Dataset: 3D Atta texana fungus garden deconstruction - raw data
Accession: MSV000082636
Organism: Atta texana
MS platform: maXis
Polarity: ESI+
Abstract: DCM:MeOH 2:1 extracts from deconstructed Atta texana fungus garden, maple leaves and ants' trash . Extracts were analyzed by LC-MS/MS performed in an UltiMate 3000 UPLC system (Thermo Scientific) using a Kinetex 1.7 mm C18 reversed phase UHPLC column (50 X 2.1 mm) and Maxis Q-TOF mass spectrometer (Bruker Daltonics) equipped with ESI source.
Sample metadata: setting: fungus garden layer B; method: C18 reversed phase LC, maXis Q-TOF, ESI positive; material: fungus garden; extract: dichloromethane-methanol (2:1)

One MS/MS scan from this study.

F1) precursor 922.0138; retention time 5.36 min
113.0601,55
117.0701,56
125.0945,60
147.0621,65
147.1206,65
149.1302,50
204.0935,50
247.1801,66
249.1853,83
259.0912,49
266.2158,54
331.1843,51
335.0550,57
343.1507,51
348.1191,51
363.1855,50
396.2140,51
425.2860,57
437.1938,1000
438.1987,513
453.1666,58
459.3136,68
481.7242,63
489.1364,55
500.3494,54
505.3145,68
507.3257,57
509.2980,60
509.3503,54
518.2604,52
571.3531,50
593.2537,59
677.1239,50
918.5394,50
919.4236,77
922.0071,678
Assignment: Small ions: 117.0701 C9H9+, 113.0601 C6H9O2+.
